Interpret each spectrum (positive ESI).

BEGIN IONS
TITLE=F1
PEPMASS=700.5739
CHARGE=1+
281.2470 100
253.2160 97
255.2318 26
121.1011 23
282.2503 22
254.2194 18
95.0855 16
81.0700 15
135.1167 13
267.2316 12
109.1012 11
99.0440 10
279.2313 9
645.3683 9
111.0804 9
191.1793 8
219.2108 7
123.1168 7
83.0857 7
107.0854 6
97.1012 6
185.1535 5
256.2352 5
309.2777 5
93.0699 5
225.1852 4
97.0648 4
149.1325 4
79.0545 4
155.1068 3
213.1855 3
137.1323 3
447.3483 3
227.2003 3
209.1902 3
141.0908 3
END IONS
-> Formula candidates: C40H78NO8+ (86% of fragment height). The first would be C40H77NO8 as [M+H]+. Assuming C40H78NO8+: fragment formulas: 309.2777 C20H37O2+, 281.2470 C18H33O2+, 279.2313 C18H31O2+, 267.2316 C17H31O2+, 255.2318 C16H31O2+, 253.2160 C16H29O2+, 219.2108 C16H27+, 191.1793 C14H23+, 185.1535 C11H21O2+, 111.0804 C7H11O+, 109.1012 C8H13+, 107.0854 C8H11+, 99.0440 C5H7O2+, 97.1012 C7H13+, 95.0855 C7H11+, 93.0699 C7H9+, 83.0857 C6H11+, 81.0700 C6H9+. Retention 9.5 min.

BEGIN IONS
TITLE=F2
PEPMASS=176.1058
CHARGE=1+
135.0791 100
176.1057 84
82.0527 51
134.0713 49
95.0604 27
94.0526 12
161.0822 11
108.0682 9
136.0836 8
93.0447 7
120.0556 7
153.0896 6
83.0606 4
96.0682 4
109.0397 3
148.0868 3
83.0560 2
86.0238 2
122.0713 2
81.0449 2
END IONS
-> No confident match or formula. Retention 9.5 min.

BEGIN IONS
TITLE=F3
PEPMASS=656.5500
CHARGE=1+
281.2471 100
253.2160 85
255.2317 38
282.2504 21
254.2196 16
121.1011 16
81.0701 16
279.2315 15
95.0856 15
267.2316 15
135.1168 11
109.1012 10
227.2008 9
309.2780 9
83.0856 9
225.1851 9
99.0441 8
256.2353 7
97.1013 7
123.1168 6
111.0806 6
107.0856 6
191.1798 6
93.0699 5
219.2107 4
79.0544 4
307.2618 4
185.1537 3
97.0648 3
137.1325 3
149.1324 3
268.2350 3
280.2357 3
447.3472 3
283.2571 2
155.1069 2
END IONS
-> Fragments with one fitting formula: 111.0806 C7H11O+, 109.1012 C8H13+, 107.0856 C8H11+, 97.1013 C7H13+, 95.0856 C7H11+, 93.0699 C7H9+, 83.0856 C6H11+, 81.0701 C6H9+. Retention 9.5 min.

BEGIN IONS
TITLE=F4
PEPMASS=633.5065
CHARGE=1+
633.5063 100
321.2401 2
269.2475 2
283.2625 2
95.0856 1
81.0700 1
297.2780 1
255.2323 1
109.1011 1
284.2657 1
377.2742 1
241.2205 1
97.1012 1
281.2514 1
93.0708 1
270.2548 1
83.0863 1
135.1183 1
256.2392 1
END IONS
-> Tentative composition C37H70NaO6+. Retention 9.6 min.
Fragment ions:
- m/z 633.5063 C37H70NaO6+ (precursor)
- m/z 321.2401 C18H34NaO3+
- m/z 297.2780 C19H37O2+
- m/z 283.2625 C18H35O2+
- m/z 269.2475 C17H33O2+
- m/z 255.2323 C16H31O2+
- m/z 109.1011 C8H13+
- m/z 97.1012 C7H13+
- m/z 95.0856 C7H11+
- m/z 93.0708 C7H9+
- m/z 83.0863 C6H11+
- m/z 81.0700 C6H9+

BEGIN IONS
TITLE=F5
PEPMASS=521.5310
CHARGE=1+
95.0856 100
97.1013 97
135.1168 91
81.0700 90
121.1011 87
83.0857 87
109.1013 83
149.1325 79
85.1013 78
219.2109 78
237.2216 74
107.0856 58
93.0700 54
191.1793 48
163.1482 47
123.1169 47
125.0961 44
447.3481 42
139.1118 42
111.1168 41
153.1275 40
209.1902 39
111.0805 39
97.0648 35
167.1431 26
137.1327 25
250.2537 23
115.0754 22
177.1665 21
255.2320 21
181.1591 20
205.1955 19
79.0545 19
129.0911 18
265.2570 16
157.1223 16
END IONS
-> Fragments with one fitting formula: 163.1482 C12H19+, 153.1275 C10H17O+, 149.1325 C11H17+, 139.1118 C9H15O+, 137.1327 C10H17+, 129.0911 C7H13O2+, 115.0754 C6H11O2+, 111.1168 C8H15+, 109.1013 C8H13+, 107.0856 C8H11+, 97.1013 C7H13+, 95.0856 C7H11+, 93.0700 C7H9+, 85.1013 C6H13+, 83.0857 C6H11+, 81.0700 C6H9+, 79.0545 C6H7+. Formula candidates: C35H69O2+ (96% of fragment height). Retention 9.6 min.

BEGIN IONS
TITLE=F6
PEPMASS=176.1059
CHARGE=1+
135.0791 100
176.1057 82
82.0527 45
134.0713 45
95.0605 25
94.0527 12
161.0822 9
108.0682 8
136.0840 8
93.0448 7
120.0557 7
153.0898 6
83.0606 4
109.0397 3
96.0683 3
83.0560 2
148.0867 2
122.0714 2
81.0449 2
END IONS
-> No annotation. Retention 9.6 min.

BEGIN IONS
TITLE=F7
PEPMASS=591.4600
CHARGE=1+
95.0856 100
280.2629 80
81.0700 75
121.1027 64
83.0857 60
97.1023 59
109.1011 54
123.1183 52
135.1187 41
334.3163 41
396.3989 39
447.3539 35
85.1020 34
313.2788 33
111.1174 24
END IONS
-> Tentative composition C34H64NaO6+. This scan alone may not settle the call. Retention 9.6 min.

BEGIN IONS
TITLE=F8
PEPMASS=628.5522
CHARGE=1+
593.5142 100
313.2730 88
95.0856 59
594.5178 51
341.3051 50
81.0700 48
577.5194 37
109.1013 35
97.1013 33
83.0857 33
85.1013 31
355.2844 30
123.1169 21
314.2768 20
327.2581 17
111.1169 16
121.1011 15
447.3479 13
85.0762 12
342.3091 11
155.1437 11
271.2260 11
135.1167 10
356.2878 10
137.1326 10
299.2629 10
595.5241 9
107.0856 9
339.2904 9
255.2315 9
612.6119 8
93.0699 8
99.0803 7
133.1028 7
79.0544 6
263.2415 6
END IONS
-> Tentative composition C37H74NO6+. Retention 9.7 min.
Fragment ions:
- m/z 593.5142 C37H69O5+ (H2O + NH3 lost)
- m/z 355.2844 C21H39O4+
- m/z 341.3051 C21H41O3+
- m/z 339.2904 C21H39O3+
- m/z 313.2730 C19H37O3+
- m/z 271.2260 C16H31O3+
- m/z 255.2315 C16H31O2+
- m/z 155.1437 C10H19O+
- m/z 137.1326 C10H17+
- m/z 111.1169 C8H15+
- m/z 109.1013 C8H13+
- m/z 107.0856 C8H11+
- m/z 99.0803 C6H11O+
- m/z 97.1013 C7H13+
- m/z 95.0856 C7H11+
- m/z 93.0699 C7H9+
- m/z 85.1013 C6H13+
- m/z 83.0857 C6H11+
- m/z 81.0700 C6H9+
- m/z 79.0544 C6H7+

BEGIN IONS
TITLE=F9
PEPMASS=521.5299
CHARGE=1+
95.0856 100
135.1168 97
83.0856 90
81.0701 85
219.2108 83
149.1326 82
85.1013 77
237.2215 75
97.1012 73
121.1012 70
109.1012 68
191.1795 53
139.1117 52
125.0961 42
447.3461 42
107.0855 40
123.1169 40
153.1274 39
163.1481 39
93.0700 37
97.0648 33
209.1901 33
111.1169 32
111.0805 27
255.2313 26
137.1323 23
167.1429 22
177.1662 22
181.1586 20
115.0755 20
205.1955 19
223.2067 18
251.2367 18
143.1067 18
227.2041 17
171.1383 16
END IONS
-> Formula candidates: C35H69O2+ (96% of fragment height). Assuming C35H69O2+: assigned ions: 255.2313 C16H31O2+, 251.2367 C17H31O+, 237.2215 C16H29O+, 223.2067 C15H27O+, 219.2108 C16H27+, 209.1901 C14H25O+, 205.1955 C15H25+, 191.1795 C14H23+, 181.1586 C12H21O+, 171.1383 C10H19O2+, 167.1429 C11H19O+, 163.1481 C12H19+, 153.1274 C10H17O+, 149.1326 C11H17+, 143.1067 C8H15O2+, 139.1117 C9H15O+, 137.1323 C10H17+, 125.0961 C8H13O+, 115.0755 C6H11O2+, 111.1169 C8H15+, 111.0805 C7H11O+, 109.1012 C8H13+, 107.0855 C8H11+, 97.1012 C7H13+, 97.0648 C6H9O+, 95.0856 C7H11+, 93.0700 C7H9+, 85.1013 C6H13+, 83.0856 C6H11+, 81.0701 C6H9+. Retention 9.7 min.

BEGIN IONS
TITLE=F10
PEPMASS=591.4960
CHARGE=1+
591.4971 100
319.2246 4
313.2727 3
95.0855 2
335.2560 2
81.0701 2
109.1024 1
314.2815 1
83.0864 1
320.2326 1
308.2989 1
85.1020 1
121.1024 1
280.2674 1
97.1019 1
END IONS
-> Tentative composition C35H68NaO5+. Retention 9.7 min.
Fragment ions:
- m/z 591.4971 C35H68NaO5+ (precursor)
- m/z 335.2560 C19H36NaO3+
- m/z 319.2246 C18H32NaO3+
- m/z 313.2727 C19H37O3+
- m/z 97.1019 C7H13+
- m/z 95.0855 C7H11+
- m/z 85.1020 C6H13+
- m/z 83.0864 C6H11+
- m/z 81.0701 C6H9+

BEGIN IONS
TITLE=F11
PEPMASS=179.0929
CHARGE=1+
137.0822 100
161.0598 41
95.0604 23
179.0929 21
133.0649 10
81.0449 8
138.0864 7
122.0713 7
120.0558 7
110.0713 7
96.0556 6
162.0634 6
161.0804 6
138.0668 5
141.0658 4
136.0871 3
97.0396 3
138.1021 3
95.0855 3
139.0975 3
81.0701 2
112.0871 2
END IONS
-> C8H11N4O+; most likely C8H10N4O as [M+H]+. No structure assigned. Retention 9.7 min.
Fragment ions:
- m/z 179.0929 C8H11N4O+ (precursor)
- m/z 138.0668 C6H8N3O+ (C2H3N lost)
- m/z 137.0822 C6H9N4+ (C2H2O lost)
- m/z 122.0713 C6H8N3+ (C2H3NO lost)
- m/z 120.0558 C6H6N3+ (C2H5NO lost)
- m/z 110.0713 C5H8N3+ (C3H3NO lost)
- m/z 96.0556 C4H6N3+ (C4H5NO lost)
- m/z 95.0604 C5H7N2+ (C3H4N2O lost)
- m/z 81.0449 C4H5N2+ (C4H6N2O lost)

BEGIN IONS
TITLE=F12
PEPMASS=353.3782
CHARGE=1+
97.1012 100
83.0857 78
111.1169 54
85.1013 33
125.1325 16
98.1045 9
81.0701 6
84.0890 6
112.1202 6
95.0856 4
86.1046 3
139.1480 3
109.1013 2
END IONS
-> C24H49O+; most likely C24H48O as [M+H]+. No structure assigned. Retention 9.7 min.
Fragment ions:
- m/z 125.1325 C9H17+
- m/z 111.1169 C8H15+
- m/z 97.1012 C7H13+
- m/z 95.0856 C7H11+
- m/z 85.1013 C6H13+
- m/z 83.0857 C6H11+
- m/z 81.0701 C6H9+

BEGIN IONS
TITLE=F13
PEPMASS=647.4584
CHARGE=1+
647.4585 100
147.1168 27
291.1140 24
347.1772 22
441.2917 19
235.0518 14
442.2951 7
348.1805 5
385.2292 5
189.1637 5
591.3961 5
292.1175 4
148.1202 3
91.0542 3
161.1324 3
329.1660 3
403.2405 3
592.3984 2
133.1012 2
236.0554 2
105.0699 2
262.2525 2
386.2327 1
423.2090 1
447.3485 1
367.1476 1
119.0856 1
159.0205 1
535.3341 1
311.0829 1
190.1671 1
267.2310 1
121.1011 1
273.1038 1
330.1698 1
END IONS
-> Tentatively Irgafos 168, CC(C)(C)c1ccc(OP(Oc2ccc(C(C)(C)C)cc2C(C)(C)C)Oc2ccc(C(C)(C)C)cc2C(C)(C)C)c(C(C)(C)C)c1 (C42H63O3P, [M+H]+). Retention 9.8 min.
Ranked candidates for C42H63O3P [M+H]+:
- 0.60 Irgafos 168, CC(C)(C)c1ccc(OP(Oc2ccc(C(C)(C)C)cc2C(C)(C)C)Oc2ccc(C(C)(C)C)cc2C(C)(C)C)c(C(C)(C)C)c1
- 0.04 tris(3,5-ditert-butylphenyl) phosphite, CC(C)(C)c1cc(OP(Oc2cc(C(C)(C)C)cc(C(C)(C)C)c2)Oc2cc(C(C)(C)C)cc(C(C)(C)C)c2)cc(C(C)(C)C)c1
- 0.36 not listed
Fragment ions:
- m/z 647.4585 C42H64O3P+ (precursor)
- m/z 591.3961 C38H56O3P+ (C4H8 lost)
- m/z 423.2090 C26H32O3P+
- m/z 403.2405 C24H36O3P+
- m/z 367.1476 C22H24O3P+
- m/z 347.1772 C20H28O3P+
- m/z 291.1140 C16H20O3P+
- m/z 235.0518 C12H12O3P+
- m/z 189.1637 C14H21+
- m/z 161.1324 C12H17+
- m/z 147.1168 C11H15+
- m/z 133.1012 C10H13+
- m/z 105.0699 C8H9+
- m/z 91.0542 C7H7+

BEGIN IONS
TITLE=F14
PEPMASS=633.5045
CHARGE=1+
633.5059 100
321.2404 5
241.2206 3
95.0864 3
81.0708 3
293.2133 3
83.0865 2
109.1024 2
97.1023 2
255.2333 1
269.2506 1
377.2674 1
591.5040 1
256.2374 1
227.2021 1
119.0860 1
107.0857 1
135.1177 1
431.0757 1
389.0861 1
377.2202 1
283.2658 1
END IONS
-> C37H70NaO6+; most likely C37H70O6 as [M+Na]+. No structure assigned. This scan alone may not settle the call. Retention 9.8 min.
Fragment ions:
- m/z 633.5059 C37H70NaO6+ (precursor)
- m/z 377.2674 C21H38NaO4+
- m/z 321.2404 C18H34NaO3+
- m/z 255.2333 C16H31O2+
- m/z 119.0860 C9H11+
- m/z 107.0857 C8H11+
- m/z 95.0864 C7H11+
- m/z 83.0865 C6H11+
- m/z 81.0708 C6H9+

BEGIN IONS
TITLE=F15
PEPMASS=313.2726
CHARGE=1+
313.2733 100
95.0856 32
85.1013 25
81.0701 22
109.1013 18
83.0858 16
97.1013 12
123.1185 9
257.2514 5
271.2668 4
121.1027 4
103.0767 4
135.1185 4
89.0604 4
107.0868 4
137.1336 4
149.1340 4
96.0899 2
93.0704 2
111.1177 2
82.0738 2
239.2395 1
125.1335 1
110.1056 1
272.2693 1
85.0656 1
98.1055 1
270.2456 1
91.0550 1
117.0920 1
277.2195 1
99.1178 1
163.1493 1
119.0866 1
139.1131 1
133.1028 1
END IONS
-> A weak lead: MG 16:0, C19H38O4, [M+H-H2O]+. Retention 9.8 min.
Fragment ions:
- m/z 313.2733 C19H37O3+ (precursor)
- m/z 111.1177 C8H15+
- m/z 109.1013 C8H13+
- m/z 97.1013 C7H13+
- m/z 95.0856 C7H11+
- m/z 93.0704 C7H9+
- m/z 85.1013 C6H13+
- m/z 83.0858 C6H11+
- m/z 81.0701 C6H9+

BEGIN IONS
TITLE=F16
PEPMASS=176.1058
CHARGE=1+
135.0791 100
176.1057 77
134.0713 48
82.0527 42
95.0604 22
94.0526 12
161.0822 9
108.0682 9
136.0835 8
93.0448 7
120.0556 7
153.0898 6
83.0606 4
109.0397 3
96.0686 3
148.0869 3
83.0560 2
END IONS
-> No confident match or formula. Retention 9.8 min.

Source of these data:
The study covers: Homo sapiens, Propionibacterium acnes
Acquired on: Q Exactive
Preparation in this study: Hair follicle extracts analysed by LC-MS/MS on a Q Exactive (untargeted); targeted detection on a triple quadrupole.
Data set: hair follicles propimycin detection
